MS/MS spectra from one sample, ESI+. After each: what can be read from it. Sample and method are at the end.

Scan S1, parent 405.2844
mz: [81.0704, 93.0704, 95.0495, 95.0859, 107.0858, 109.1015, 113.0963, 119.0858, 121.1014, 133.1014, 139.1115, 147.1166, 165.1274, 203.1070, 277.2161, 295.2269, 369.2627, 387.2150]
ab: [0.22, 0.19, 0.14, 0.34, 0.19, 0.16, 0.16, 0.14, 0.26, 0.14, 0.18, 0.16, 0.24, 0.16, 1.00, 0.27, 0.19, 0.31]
label: ["C6H9+", "C7H9+", "C6H7O+", "C7H11+", "C8H11+", "C8H13+", "C7H13O+", "C9H11+", "C9H13+", "C10H13+", "C9H15O+", "C11H15+", "C11H17O+", "C13H15O2+", "C18H29O2+", "C18H31O3+", null, null]
Result: Tentatively the lipid MG 18:1;O3 (C21H40O7, [M+H]+). Confidence 0.52. It comes off at 8.3 min.

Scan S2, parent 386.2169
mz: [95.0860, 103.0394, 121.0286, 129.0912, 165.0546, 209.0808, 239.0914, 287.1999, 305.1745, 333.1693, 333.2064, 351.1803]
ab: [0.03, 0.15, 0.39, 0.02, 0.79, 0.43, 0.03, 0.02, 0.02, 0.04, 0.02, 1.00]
label: [null, "C4H7O3+", "C7H5O2+", null, "C9H9O3+", "C11H13O4+", null, null, null, null, null, "C19H27O6+ loss of H2O + NH3"]
Result: C19H32NO7+; most likely C19H28O7 as [M+NH4]+. No structure assigned. Confidence 0.79. It comes off at 8.4 min.

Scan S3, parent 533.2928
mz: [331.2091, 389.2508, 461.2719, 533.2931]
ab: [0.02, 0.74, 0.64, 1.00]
label: [null, "C18H38NaO7+", "C21H42NaO9+ loss of C3H4O2", "precursor"]
Result: C24H46NaO11+; most likely C24H46O11 as [M+Na]+. No structure assigned. Confidence 0.75. It comes off at 8.4 min.

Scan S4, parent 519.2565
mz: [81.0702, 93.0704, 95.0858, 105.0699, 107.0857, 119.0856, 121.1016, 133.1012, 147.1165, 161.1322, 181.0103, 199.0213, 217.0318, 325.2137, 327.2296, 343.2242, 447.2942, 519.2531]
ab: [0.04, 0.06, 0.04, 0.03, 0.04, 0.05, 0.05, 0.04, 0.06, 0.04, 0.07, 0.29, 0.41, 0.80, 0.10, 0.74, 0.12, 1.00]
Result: Precursor loses C6H8O6 to 343.2242. By mass alone: 133.1012 C10H13+, 121.1016 C9H13+, 119.0856 C9H11+, 107.0857 C8H11+, 93.0704 C7H9+. It comes off at 8.4 min.

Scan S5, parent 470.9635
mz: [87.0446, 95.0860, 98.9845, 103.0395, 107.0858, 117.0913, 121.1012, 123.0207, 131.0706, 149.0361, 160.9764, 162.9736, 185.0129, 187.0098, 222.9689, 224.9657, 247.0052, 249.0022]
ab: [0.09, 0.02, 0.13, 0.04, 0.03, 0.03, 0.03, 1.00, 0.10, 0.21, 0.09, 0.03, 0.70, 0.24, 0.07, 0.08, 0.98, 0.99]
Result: By mass alone: 131.0706 C6H11O3+, 87.0446 C4H7O2+. It comes off at 8.4 min.

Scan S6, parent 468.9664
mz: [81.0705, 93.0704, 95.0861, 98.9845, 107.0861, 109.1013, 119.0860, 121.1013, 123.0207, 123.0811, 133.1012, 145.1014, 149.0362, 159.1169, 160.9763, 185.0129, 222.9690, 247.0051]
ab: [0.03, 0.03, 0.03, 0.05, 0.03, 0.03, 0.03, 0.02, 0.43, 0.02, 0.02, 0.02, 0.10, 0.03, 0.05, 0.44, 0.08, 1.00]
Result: Ion formula probably C11H23Cl4O7P2+. Class: Organic phosphonic acids and derivatives. Confidence 0.64. It comes off at 8.4 min.
Chance of each structure for C11H22Cl4O7P2 [M+H]+: CC(COP(=O)(OCCCl)OCCCl)P(=O)(OCCCl)OCCCl (14%) | O=P(CCCOP(=O)(OCCCl)OCCCl)(OCCCl)OCCCl (in silico) (7%) | CC(C)(OP(=O)(OCCCl)OCCCl)P(=O)(OCCCl)OCCCl (5%) | something else (74%)

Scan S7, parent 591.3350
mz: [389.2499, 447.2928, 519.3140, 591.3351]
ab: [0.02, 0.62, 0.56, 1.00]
label: [null, "C21H44NaO8+", "C24H48NaO10+ loss of C3H4O2", "precursor"]
Result: Ion formula probably C27H52NaO12+. Confidence 0.68. It comes off at 8.6 min.

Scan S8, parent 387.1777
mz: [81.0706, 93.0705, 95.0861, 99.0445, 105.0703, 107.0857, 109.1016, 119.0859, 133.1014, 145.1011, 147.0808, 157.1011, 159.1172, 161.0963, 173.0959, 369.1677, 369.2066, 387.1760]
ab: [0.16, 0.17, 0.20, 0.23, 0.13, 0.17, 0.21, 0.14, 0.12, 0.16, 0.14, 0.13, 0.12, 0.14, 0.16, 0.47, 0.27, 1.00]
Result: Precursor loses H2O to 369.1677. By mass alone: 173.0959 C12H13O+, 159.1172 C12H15+, 157.1011 C12H13+, 145.1011 C11H13+, 133.1014 C10H13+, 119.0859 C9H11+, 109.1016 C8H13+, 107.0857 C8H11+, 105.0703 C8H9+, 99.0445 C5H7O2+, 95.0861 C7H11+, 93.0705 C7H9+. It comes off at 8.6 min.

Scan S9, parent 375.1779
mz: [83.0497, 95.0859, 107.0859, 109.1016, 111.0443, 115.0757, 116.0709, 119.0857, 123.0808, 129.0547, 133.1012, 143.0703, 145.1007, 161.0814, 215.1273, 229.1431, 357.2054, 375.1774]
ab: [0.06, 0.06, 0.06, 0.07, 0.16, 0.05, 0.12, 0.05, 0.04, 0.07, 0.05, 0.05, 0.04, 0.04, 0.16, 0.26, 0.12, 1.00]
label: ["C5H7O+", "C7H11+", "C8H11+", "C8H13+", "C6H7O2+", "C6H11O2+", null, "C9H11+", "C8H11O+", "C6H9O3+", "C10H13+", "C7H11O3+", "C11H13+", "C7H13O4+", "C11H19O4+", "C12H21O4+", null, "precursor"]
Result: Ion formula probably C19H28NaO6+. This ion alone may not settle the call. Confidence 0.66. It comes off at 8.6 min.

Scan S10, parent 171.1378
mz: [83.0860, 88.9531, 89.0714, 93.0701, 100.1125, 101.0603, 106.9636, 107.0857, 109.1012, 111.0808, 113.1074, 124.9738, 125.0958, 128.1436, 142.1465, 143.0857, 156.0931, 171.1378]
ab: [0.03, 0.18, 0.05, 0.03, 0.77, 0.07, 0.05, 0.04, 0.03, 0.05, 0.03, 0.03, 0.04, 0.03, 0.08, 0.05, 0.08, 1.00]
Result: C10H19O2+; most likely C10H18O2 as [M+H]+. No structure assigned. It comes off at 8.6 min.

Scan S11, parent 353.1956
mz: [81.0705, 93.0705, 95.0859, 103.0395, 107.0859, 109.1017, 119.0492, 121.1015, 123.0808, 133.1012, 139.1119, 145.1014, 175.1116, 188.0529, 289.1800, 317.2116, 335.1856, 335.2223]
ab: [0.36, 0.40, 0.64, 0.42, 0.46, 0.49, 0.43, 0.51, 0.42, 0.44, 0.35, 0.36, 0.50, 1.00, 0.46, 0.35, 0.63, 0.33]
label: ["C6H9+", "C7H9+", "C7H11+", "C4H7O3+", "C8H11+", "C8H13+", "C8H7O+", "C9H13+", "C8H11O+", "C10H13+", "C9H15O+", "C11H13+", "C12H15O+", null, "C18H25O3+ loss of CH2O2 + H2O", null, "C19H27O5+ loss of H2O", null]
Result: Ion formula probably C19H29O6+. Confidence 0.84. It comes off at 8.8 min.

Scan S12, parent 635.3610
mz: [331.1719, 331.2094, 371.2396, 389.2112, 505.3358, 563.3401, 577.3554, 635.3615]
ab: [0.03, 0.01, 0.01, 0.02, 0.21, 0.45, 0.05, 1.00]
label: [null, null, null, null, "C24H50NaO9+", "C26H52NaO11+ loss of C3H4O2", "C27H54NaO11+ loss of C2H2O2", "precursor"]
Result: Ion formula probably C29H56NaO13+. Confidence 0.78. It comes off at 8.8 min.
Chance of each structure for C29H56O13 [M+Na]+: CCCCCCCC(=O)OCCOCCOCCOCCOCCOCCOCCOCCOCCOCCC(=O)O (40%) | CCCCC(CC)C(=O)OCCOCCOCCOCCOCCOCCOCCOCCOCCOCCC(=O)O (10%) | CCCCCCCCC(=O)OCCOCCOCCOCCOCCOCCOCCOCCOCCOCC(=O)O (7%) | C=CC(=O)OCCOCCOCCOCCOCCOCCOCCOCCOCCOCCOCCOCCCC (3%) | something else (40%)

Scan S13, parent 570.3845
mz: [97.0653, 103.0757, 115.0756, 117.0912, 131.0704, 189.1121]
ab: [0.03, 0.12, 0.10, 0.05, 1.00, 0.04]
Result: Formula candidates: C27H56NO11+ 0.82. If right, neutral C27H52O11, [M+NH4]+. Under C27H56NO11+: main product ions: 131.0704 C6H11O3+, 117.0912 C6H13O2+, 115.0756 C6H11O2+, 103.0757 C5H11O2+. It comes off at 8.8 min.

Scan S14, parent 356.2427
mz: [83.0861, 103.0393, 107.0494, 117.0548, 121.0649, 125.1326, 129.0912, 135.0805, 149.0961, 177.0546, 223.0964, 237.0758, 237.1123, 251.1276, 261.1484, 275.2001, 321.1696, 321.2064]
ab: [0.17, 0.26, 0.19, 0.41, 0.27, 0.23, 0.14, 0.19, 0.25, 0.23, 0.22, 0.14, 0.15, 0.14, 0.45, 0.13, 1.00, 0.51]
label: ["C6H11+", "C4H7O3+", "C7H7O+", "C5H9O3+", "C8H9O+", "C9H17+", "C7H13O2+", "C9H11O+", "C10H13O+", "C10H9O3+", null, null, null, null, "C16H21O3+ loss of C3H13NO2", "C18H27O2+ loss of CH7NO3", null, "C19H29O4+ loss of H2O + NH3"]
Result: C19H34NO5+; most likely C19H30O5 as [M+NH4]+. No structure assigned. Confidence 0.75. It comes off at 8.8 min.

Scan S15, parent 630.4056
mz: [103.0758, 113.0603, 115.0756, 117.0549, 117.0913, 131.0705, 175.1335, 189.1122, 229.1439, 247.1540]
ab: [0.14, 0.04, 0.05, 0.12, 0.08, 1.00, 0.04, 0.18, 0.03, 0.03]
label: ["C5H11O2+", null, "C6H11O2+", "C5H9O3+", "C6H13O2+", "C6H11O3+", null, "C9H17O4+", null, null]
Result: Ion formula probably C29H60NO13+. Confidence 0.51. It comes off at 8.9 min.

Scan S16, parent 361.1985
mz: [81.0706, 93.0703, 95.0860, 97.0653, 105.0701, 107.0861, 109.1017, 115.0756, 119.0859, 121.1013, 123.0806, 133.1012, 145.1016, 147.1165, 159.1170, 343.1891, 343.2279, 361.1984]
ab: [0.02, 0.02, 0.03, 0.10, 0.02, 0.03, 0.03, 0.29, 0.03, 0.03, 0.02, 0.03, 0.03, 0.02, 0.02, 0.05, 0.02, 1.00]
label: ["C6H9+", "C7H9+", "C7H11+", "C6H9O+", "C8H9+", "C8H11+", "C8H13+", "C6H11O2+", "C9H11+", "C9H13+", "C8H11O+", "C10H13+", "C11H13+", "C11H15+", "C12H15+", "C19H28NaO4+ loss of H2O", null, "precursor"]
Result: C19H30NaO5+; most likely C19H30O5 as [M+Na]+. No structure assigned. This ion alone may not settle the call. Confidence 0.87. It comes off at 9.0 min.

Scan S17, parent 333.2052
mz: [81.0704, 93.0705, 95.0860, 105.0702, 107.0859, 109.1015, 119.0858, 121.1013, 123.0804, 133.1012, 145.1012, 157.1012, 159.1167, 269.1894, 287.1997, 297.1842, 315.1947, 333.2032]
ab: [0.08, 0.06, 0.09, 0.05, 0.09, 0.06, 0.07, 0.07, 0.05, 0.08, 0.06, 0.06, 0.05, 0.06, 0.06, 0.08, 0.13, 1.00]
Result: Precursor loses H2O to 315.1947, 2 H2O to 297.1842, CH2O2 to 287.1997, CH2O2 + H2O to 269.1894. By mass alone: 159.1167 C12H15+, 157.1012 C12H13+, 145.1012 C11H13+, 133.1012 C10H13+, 123.0804 C8H11O+, 121.1013 C9H13+, 119.0858 C9H11+, 109.1015 C8H13+, 107.0859 C8H11+, 105.0702 C8H9+, 95.0860 C7H11+, 93.0705 C7H9+, 81.0704 C6H9+. It comes off at 9.0 min.

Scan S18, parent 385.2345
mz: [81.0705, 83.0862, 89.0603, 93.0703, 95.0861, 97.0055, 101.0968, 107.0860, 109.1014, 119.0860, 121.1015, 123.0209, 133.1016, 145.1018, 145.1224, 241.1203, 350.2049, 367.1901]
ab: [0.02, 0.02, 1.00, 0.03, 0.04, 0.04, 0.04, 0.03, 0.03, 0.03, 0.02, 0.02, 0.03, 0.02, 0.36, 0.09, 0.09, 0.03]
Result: By mass alone: 145.1224 C8H17O2+, 89.0603 C4H9O2+. Often a marker: 89.0603 (polyethylene glycol unit); isomers are possible. Formula candidates: C17H38O7P+ 0.31; C22H34NaO4+ 0.09. It comes off at 9.0 min.

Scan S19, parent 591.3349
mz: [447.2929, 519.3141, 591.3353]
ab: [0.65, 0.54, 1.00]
label: ["C21H44NaO8+", "C24H48NaO10+ loss of C3H4O2", "precursor"]
Result: Ion formula probably C27H52NaO12+. Confidence 0.68. It comes off at 9.0 min.

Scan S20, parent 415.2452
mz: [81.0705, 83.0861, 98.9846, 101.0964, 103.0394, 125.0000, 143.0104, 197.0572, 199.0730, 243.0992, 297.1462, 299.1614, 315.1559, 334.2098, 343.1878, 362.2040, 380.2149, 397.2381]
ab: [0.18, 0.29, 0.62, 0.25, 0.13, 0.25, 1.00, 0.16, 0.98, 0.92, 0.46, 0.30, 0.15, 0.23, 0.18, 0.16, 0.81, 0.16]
label: ["C6H9+", "C6H11+", "H4O4P+", "C6H13O+", "C4H7O3+", "C2H6O4P+", "C2H8O5P+", "C6H14O5P+", "C6H16O5P+", "C8H20O6P+", "C12H26O6P+", "C12H28O6P+", null, null, "C14H32O7P+ loss of C4H8O", null, null, null]
Result: [M+H]+ of C18H39O8P; best candidate, uncertain: bis(2-butoxyethyl) 2-(3-hydroxybutoxy)ethyl phosphate, CCCCOCCOP(=O)(OCCOCCCC)OCCOCCC(C)O. Class: Organic phosphoric acids and derivatives. Confidence 0.56. It comes off at 9.1 min.
Chance of each structure for C18H39O8P [M+H]+: bis(2-butoxyethyl) 2-(3-hydroxybutoxy)ethyl phosphate, CCCCOCCOP(=O)(OCCOCCCC)OCCOCCC(C)O (56%) | bis(2-butoxyethyl) 2-(4-hydroxybutoxy)ethyl phosphate, CCCCOCCOP(=O)(OCCOCCCC)OCCOCCCCO (10%) | bis(2-butoxyethyl) 2-(1-hydroxybutoxy)ethyl phosphate, CCCCOCCOP(=O)(OCCOCCCC)OCCOC(O)CCC (5%) | bis(2-butoxyethyl) 2-(2-hydroxybutoxy)ethyl phosphate, CCCCOCCOP(=O)(OCCOCCCC)OCCOCC(O)CC (in silico) (4%) | something else (25%)

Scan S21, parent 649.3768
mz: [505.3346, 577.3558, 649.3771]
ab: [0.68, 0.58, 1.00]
label: ["C24H50NaO9+", "C27H54NaO11+ loss of C3H4O2", "precursor"]
Result: Ion formula probably C30H58NaO13+. Confidence 0.56. It comes off at 9.1 min.

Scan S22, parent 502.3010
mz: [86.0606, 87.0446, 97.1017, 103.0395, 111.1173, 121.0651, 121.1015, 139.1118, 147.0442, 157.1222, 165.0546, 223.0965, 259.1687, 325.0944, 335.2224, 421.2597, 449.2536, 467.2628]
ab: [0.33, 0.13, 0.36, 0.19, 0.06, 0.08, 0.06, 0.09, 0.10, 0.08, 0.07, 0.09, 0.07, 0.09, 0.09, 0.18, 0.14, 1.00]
label: [null, "C4H7O2+", "C7H13+", "C4H7O3+", "C8H15+", "C8H9O+", "C9H13+", "C9H15O+", "C9H7O2+", "C9H17O2+", "C9H9O3+", "C12H15O4+", "C17H23O2+", null, "C20H31O4+", "C24H37O6+ loss of CH7NO3", "C25H37O7+ loss of 2 H2O + NH3", null]
Result: The ion is C25H44NO9+. Confidence 0.95. It comes off at 9.2 min.

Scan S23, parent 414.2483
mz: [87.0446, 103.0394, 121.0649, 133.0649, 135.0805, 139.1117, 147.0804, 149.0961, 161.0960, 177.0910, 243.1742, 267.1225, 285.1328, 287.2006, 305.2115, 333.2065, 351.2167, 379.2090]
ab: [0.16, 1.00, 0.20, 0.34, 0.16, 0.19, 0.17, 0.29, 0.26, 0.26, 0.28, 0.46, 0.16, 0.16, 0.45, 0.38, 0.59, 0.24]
label: ["C4H7O2+", "C4H7O3+", "C8H9O+", "C9H9O+", "C9H11O+", "C9H15O+", "C10H11O+", "C10H13O+", "C11H13O+", "C11H13O2+", null, "C14H19O5+", "C14H21O6+", "C19H27O2+", "C19H29O3+", "C20H29O4+ loss of CH7NO3", "C20H31O5+ loss of CH5NO2", null]
Result: Ion formula probably C21H36NO7+. Confidence 0.74. It comes off at 9.3 min.

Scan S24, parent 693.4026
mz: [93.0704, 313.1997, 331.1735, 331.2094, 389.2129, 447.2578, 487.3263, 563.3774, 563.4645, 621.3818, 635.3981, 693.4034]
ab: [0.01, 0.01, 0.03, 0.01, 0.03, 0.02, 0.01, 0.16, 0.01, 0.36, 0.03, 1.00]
label: [null, null, "C14H28NaO7+", null, null, "C20H40NaO9+", null, "C27H56NaO10+", null, "C29H58NaO12+ loss of C3H4O2", "C30H60NaO12+ loss of C2H2O2", "precursor"]
Result: Ion formula probably C32H62NaO14+. Confidence 0.65. It comes off at 9.3 min.
Chance of each structure for C32H62O14 [M+Na]+: CCCCCCCCC(=O)OCCOCCOCCOCCOCCOCCOCCOCCOCCOCCOCCC(=O)O (39%) | CCCCCCCCCC(=O)OCCOCCOCCOCCOCCOCCOCCOCCOCCOCCOCC(=O)O (4%) | something else (57%)

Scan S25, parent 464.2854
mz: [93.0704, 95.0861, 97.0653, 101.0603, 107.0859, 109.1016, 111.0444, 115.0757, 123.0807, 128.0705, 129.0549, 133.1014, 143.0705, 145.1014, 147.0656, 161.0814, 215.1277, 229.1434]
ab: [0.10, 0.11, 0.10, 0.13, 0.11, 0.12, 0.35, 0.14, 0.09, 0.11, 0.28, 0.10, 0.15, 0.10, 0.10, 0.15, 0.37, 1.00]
label: ["C7H9+", "C7H11+", "C6H9O+", "C5H9O2+", "C8H11+", "C8H13+", "C6H7O2+", "C6H11O2+", "C8H11O+", null, "C6H9O3+", "C10H13+", "C7H11O3+", "C11H13+", "C6H11O4+", "C7H13O4+", "C11H19O4+", "C12H21O4+"]
Result: Ion formula probably C22H42NO9+. This ion alone may not settle the call. Confidence 0.55. It comes off at 9.4 min.

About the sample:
Source given for the study: environmental samples
MS platform: Q Exactive
Sample metadata: extract: solid phase extraction (PPL), methanol elution; method: C18 reverse phase, Q Exactive; setting: nearshore; depth (m): 11; material: seawater dissolved organic matter
Study: DOM samples from Aruba 2019
Accession: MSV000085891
